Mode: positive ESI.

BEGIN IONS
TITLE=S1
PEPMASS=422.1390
178.225 5
211.133 12 C12H19O3+
241.064 6
301.119 100 C16H17N2O4+ loss of C3H7NO2S
422.140 48 precursor
END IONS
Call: C19H24N3O6S+; most likely C19H23N3O6S as [M+H]+. No structure assigned. A better scan would help confirm this. CE 10.

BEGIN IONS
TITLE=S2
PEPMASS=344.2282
56.965 8
67.054 11 C5H7+
85.029 60 C4H5O2+
89.060 100 C4H9O2+
95.086 11 C7H11+
109.101 24 C8H13+
130.065 13
133.086 7 C6H13O3+
157.023 18
178.225 6
END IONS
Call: Tentatively heptaethylene glycol, OCCOCCOCCOCCOCCOCCOCCO (C14H30O8, [M+NH4]+). Likely class: Organooxygen compounds. CE 50.
Possible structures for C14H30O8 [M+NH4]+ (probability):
- heptaethylene glycol, OCCOCCOCCOCCOCCOCCOCCO 0.60
- other 0.40

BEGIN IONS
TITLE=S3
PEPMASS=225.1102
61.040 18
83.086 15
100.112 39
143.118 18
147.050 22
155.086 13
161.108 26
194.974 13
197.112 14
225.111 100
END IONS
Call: Small ions: 161.108 C10H13N2+, 143.118 C7H15N2O+, 83.086 C6H11+. CE 30.

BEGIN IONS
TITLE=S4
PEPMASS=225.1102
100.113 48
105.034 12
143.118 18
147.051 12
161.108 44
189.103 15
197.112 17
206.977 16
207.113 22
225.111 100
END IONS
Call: Small ions: 161.108 C10H13N2+, 143.118 C7H15N2O+. CE 30.

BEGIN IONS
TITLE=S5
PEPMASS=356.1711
180.102 2 C10H14NO2+ loss of C7H12O5
181.086 3 C10H13O3+ loss of C7H13NO4
198.053 1 C9H10O5+•
233.024 2
237.076 2 C12H13O5+ loss of C5H13NO2
241.075 2
259.086 5
260.089 1
279.087 9 C14H15O6+ loss of C3H11NO
356.171 100 precursor
END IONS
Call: Best ion formula, uncertain: C17H26NO7+. A better scan would help confirm this. CE 15.

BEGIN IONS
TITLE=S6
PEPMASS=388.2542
85.029 4 C4H5O2+
87.044 8 C4H7O2+
89.060 100 C4H9O2+ from *CCOCCO
107.049 5 C7H7O+
130.065 11
133.086 8 C6H13O3+ from *CCOCCOCCO
145.028 4 C9H5O2+
195.092 16
213.043 9
244.006 4
END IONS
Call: [M+NH4]+ of C16H34O9, probably Octaethylene glycol, OCCOCCOCCOCCOCCOCCOCCOCCO. CE 50.
Possible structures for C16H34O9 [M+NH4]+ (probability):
- Octaethylene glycol, OCCOCCOCCOCCOCCOCCOCCOCCO 0.83
- other 0.17

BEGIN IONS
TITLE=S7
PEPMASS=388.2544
87.044 5 C4H7O2+
89.060 100 C4H9O2+ from *CCOCCO
130.065 12
133.086 11 C6H13O3+ from *CCOCCOCCO
178.227 11
195.092 29
END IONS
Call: [M+NH4]+ of C16H34O9, probably Octaethylene glycol, OCCOCCOCCOCCOCCOCCOCCOCCO. CE 50.
Possible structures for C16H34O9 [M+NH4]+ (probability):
- Octaethylene glycol, OCCOCCOCCOCCOCCOCCOCCOCCO 0.83
- other 0.17

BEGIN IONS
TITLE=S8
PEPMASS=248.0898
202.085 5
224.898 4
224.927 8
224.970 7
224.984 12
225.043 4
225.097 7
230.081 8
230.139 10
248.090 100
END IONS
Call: Best ion formula, uncertain: C11H15NNaO4+. A better scan would help confirm this. CE 20.

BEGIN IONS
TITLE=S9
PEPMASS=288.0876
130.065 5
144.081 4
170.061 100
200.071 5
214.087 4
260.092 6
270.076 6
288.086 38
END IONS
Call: Formula candidates: C15H14NO5+ (77% of fragment height). The first would be C15H13NO5 as [M+H]+. Under C15H14NO5+: main product ions: 270.076 C15H12NO4+, 260.092 C14H14NO4+, 214.087 C13H12NO2+, 200.071 C12H10NO2+, 170.061 C11H8NO+, 144.081 C10H10N+, 130.065 C9H8N+. CE 20.

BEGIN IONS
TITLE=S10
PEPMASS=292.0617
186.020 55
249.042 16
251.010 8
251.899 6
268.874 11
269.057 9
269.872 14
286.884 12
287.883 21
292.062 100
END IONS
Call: C12H15NNaO4S+; most likely C12H15NO4S as [M+Na]+. No structure assigned. CE 20.

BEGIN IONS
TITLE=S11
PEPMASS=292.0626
129.031 9 C7H6NaO+ loss of C5H9NO3S
176.107 4 C11H14NO+ loss of CHNaO3S
178.226 6
186.020 49 C5H9NNaO3S+ loss of C7H6O
232.083 5
249.041 14
250.052 4 C10H13NNaO3S+ loss of C2H2O
268.874 3
269.057 11
292.062 100 precursor
END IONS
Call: C12H15NNaO4S+; most likely C12H15NO4S as [M+Na]+. No structure assigned. Likely class: Carboxylic acids and derivatives. A better scan would help confirm this. CE 20.
Possible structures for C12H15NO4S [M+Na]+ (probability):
- CC(=O)NC(CSCc1ccc(O)cc1)C(=O)O 0.16
- CC(=O)NC(CSCc1ccccc1O)C(=O)O (in silico) 0.03
- other 0.81

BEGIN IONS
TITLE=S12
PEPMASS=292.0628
129.031 7 C7H6NaO+ loss of C5H9NO3S
152.031 4 C5H7NNaO3+ loss of C7H8OS
186.020 55 C5H9NNaO3S+ loss of C7H6O
232.082 4
248.034 4
249.042 5
264.055 4
269.057 5
269.872 4
292.062 100 precursor
END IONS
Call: C12H15NNaO4S+; most likely C12H15NO4S as [M+Na]+. No structure assigned. A better scan would help confirm this. CE 20.

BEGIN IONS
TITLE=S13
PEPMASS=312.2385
74.097 100
89.060 8 C4H9O2+
133.086 11 C6H13O3+ loss of C8H21NO3
227.021 11
228.019 8
239.149 20 C10H23O6+ loss of C4H11N
271.027 12
284.173 13
288.880 8
312.240 9 precursor
END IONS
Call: Best ion formula, uncertain: C14H34NO6+. CE 20.

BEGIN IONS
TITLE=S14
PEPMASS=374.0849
65.898 4
198.053 10 C10H9NNaO2+ loss of C6H8O6
203.081 5
242.129 6
264.063 5 C14H11NNaO3+ loss of C2H6O5
276.064 11
294.073 38
338.065 6
356.074 49 C16H15NNaO7+ loss of H2O
374.085 100 precursor
END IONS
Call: Best ion formula, uncertain: C16H17NNaO8+. May be an in-source fragment. CE 20.

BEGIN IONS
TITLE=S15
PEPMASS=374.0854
68.989 2
89.060 3 C4H9O2+
172.991 2
198.052 10 C10H9NNaO2+ loss of C6H8O6
257.994 2
286.050 5
294.073 3 C15H13NNaO4+ loss of CH4O4
351.981 2
356.075 7 C16H15NNaO7+ loss of H2O
374.085 100 precursor
END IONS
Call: Best ion formula, uncertain: C16H17NNaO8+. May be an in-source fragment. CE 20.

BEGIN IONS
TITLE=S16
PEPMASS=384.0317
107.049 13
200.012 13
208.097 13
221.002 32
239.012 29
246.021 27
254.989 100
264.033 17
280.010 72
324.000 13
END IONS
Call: Formula candidates: C14H14N3O6S2+ (80% of fragment height). Mass differences fit C5H7NO3 to 254.989. Small ions: 107.049 C7H7O+. CE 20.

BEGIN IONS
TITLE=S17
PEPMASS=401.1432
225.110 100 C10H18NaO4+ loss of C6H8O6
285.009 5
401.143 25 precursor
END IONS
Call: Best ion formula, uncertain: C16H26NaO10+. A better scan would help confirm this. CE 20.

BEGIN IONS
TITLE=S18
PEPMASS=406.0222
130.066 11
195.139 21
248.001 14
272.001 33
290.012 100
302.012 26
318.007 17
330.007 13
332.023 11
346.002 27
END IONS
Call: Mass differences fit C2H4O2 to 346.002, C2H2O3 to 332.023. Small ions: 130.066 C9H8N+. CE 20.

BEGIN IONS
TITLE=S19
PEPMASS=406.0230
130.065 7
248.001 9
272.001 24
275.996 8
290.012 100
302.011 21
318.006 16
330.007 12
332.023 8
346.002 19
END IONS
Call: Mass differences fit C2H4O2 to 346.002. Small ions: 130.065 C9H8N+. CE 20.

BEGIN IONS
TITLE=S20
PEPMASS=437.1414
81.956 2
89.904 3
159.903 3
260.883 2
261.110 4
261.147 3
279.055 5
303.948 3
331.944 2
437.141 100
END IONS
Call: The ion is C19H26NaO10+. A better scan would help confirm this. CE 20.

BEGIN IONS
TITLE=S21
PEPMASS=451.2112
136.076 2 C8H10NO+
165.091 2 C10H13O2+
259.086 4 C8H19O7S+ loss of C11H16N2O
275.090 5 C7H19N2O7S+ loss of C12H16O
275.126 3
290.107 4
326.197 10 C17H28NO5+ loss of C2H7NO3S
392.139 5 C16H26NO8S+ loss of C3H9N
433.201 2 C19H33N2O7S+ loss of H2O
451.212 100 precursor
END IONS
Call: Best ion formula, uncertain: C19H35N2O8S+. A better scan would help confirm this. CE 20.
Possible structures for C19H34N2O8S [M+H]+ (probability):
- C[N+](C)(C)CC(CC(=O)[O-])OC(=O)CCCCCCC=CC(=O)NCCS(=O)(=O)O (in silico) 0.11
- other 0.89

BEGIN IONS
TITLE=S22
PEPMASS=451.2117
114.066 4
259.086 3 C8H19O7S+ loss of C11H16N2O
267.124 3 C14H19O5+ loss of C5H16N2O3S
326.197 10 C17H28NO5+ loss of C2H7NO3S
331.032 2
340.176 2 C17H26NO6+ loss of C2H9NO2S
391.054 3
391.092 2
392.138 3 C16H26NO8S+ loss of C3H9N
451.212 100 precursor
END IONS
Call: Best ion formula, uncertain: C19H35N2O8S+. A better scan would help confirm this. CE 20.
Possible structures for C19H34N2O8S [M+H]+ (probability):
- C[N+](C)(C)CC(CC(=O)[O-])OC(=O)CCCCCCC=CC(=O)NCCS(=O)(=O)O (in silico) 0.11
- other 0.89

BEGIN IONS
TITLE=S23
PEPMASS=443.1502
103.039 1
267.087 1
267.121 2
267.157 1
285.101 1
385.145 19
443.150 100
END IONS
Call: No annotation. CE 30.

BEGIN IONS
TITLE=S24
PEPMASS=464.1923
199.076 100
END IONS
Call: Formula candidates: C23H30NO9+ (61% of fragment height). CE 20.

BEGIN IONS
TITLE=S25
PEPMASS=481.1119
59.929 5
142.048 19 C4H9NNaO3+
170.025 4 C5H9NNaO2S+
204.031 6
259.085 7
305.102 5
336.074 57 C11H15N5NaO4S+ loss of C5H7NO4
349.069 6 C11H14N6NaO4S+ loss of C5H8O4
362.054 100 C12H13N5NaO5S+ loss of C4H9NO3
481.111 28 precursor
END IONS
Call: C16H22N6NaO8S+; most likely C16H22N6O8S as [M+Na]+. No structure assigned. Likely class: Purine nucleosides. CE 20.
Possible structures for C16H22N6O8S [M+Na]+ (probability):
- CSc1nc(NC(=O)NC(C(=O)O)C(C)O)c2ncn(C3OC(CO)C(O)C3O)c2n1 0.48
- CSc1nc(NC(=O)NC(C(=O)O)C(C)O)c2ncn(C3(CO)OCC(O)C3O)c2n1 0.03
- other 0.49

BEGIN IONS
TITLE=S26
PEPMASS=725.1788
198.052 6 C10H9NNaO2+
356.074 29 C16H15NNaO7+
374.085 100 C16H17NNaO8+
END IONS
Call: Best ion formula, uncertain: C32H34N2NaO16+. A better scan would help confirm this. CE 20.

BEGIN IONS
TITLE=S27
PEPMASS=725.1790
178.228 5
198.053 10 C10H9NNaO2+
356.074 24 C16H15NNaO7+
374.085 100 C16H17NNaO8+
END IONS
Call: Best ion formula, uncertain: C32H34N2NaO16+. A better scan would help confirm this. CE 20.

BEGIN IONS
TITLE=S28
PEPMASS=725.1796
198.053 70 C10H9NNaO2+
199.022 5 C6H8NaO6+
374.085 100 C16H17NNaO8+
END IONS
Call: Best ion formula, uncertain: C32H34N2NaO16+. CE 20.

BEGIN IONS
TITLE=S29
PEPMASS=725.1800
356.074 24 C16H15NNaO7+
374.085 100 C16H17NNaO8+
END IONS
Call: Best ion formula, uncertain: C32H34N2NaO16+. A better scan would help confirm this. CE 20.

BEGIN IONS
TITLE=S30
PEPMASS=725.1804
198.053 76 C10H9NNaO2+
199.021 4 C6H8NaO6+
373.103 4 C18H17N2O7+
374.085 100 C16H17NNaO8+
END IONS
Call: Best ion formula, uncertain: C32H34N2NaO16+. CE 20.

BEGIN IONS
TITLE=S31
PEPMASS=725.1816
63.038 6
144.112 7
162.023 6
178.227 10
198.053 60 C10H9NNaO2+
374.086 100 C16H17NNaO8+
622.801 7
628.056 6
689.103 6
703.327 6
END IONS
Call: Best ion formula, uncertain: C32H34N2NaO16+. A better scan would help confirm this. CE 20.

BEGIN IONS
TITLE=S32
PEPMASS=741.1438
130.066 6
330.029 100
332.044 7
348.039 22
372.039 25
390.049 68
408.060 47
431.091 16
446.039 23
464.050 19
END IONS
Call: Small ions: 130.066 C9H8N+. CE 20.

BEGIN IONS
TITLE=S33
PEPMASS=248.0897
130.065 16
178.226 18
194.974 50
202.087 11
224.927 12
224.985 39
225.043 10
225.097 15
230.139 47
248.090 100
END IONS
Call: Best ion formula, uncertain: C11H15NNaO4+. A better scan would help confirm this. CE 25.

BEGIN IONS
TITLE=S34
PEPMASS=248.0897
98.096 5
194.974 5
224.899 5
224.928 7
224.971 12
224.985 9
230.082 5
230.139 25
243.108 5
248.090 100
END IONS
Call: Best ion formula, uncertain: C11H15NNaO4+. A better scan would help confirm this. CE 25.

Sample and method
Study organism: Homo sapiens
Dataset: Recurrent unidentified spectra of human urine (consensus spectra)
